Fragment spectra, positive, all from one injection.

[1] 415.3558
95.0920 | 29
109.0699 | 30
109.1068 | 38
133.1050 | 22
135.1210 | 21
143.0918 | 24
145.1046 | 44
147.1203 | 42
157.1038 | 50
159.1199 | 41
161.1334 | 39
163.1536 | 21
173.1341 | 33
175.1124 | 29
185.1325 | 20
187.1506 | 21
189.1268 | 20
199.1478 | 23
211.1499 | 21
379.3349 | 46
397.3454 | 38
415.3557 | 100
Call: Fragments with one fitting formula: 173.1341 C13H17+, 161.1334 C12H17+. No formula scored well. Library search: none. RT 8.4 min.

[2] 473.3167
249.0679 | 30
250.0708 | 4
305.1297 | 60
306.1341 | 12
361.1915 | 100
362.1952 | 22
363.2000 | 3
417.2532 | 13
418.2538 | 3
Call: Formula candidates: C31H41N2O2+ (score 0.09, explains 62%). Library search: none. RT 8.4 min.

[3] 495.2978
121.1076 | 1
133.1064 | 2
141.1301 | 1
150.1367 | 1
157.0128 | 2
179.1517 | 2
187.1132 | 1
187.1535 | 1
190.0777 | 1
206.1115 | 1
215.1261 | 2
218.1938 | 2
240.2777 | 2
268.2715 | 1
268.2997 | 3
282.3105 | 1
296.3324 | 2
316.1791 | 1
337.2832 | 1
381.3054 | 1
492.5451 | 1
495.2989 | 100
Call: Composition C29H45NaO3P+; not identified further. This ion alone may not settle the call. RT 8.5 min.

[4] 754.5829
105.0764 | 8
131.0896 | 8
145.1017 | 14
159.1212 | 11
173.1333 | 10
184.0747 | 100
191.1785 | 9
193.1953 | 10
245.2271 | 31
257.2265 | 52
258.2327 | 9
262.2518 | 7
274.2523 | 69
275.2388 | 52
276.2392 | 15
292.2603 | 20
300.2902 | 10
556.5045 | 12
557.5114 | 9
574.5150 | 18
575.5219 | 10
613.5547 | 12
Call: Fragments with one fitting formula: 173.1333 C13H17+, 145.1017 C11H13+. No formula scored well. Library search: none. RT 8.5 min.

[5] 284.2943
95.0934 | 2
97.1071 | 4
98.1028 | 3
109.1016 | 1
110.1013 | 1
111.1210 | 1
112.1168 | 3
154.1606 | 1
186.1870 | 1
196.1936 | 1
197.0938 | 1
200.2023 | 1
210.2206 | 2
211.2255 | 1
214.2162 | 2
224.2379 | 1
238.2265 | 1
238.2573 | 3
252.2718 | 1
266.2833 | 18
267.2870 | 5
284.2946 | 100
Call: Composition C18H38NO+; not identified further. A better scan would help confirm this. RT 8.5 min.

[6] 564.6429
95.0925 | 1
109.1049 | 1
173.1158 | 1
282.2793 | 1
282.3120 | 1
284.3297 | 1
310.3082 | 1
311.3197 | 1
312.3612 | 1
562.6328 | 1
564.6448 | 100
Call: Composition C39H82N+; not identified further. A better scan would help confirm this. RT 8.5 min.

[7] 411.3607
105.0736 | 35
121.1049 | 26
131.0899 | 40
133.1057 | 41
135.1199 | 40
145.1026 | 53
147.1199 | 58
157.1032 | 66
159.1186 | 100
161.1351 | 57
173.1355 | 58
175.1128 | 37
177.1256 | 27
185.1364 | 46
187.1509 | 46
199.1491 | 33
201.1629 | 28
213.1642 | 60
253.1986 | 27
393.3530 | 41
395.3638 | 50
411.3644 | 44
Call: Composition C29H47O+; not identified further. A better scan would help confirm this. Some main peaks are unassigned, so the spectrum may be mixed. RT 8.6 min.

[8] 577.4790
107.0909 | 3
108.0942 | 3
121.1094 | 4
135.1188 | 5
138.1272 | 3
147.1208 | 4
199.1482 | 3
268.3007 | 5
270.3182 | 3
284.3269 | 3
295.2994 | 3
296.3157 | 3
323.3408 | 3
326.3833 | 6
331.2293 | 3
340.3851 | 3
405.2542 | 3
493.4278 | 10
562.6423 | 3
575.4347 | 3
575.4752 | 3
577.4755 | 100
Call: No formula scored well. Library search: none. RT 8.6 min.

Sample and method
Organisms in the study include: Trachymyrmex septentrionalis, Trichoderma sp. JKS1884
Instrument: maXis
Study design: Fungus gardens of the fungus-growing ant Trachymyrmex septentrionalis were treated with Trichoderma sp. JKS1884 or PBS control or left untreated (dry), with or without ants. Fungus garden and ant extracts were sampled at day 0, 2 and 4 to follow metabolite changes during colonization.
Extract: dichloromethane:methanol 2:1
Material: fungus garden
Treatment: PBS control
Time: day 4
Data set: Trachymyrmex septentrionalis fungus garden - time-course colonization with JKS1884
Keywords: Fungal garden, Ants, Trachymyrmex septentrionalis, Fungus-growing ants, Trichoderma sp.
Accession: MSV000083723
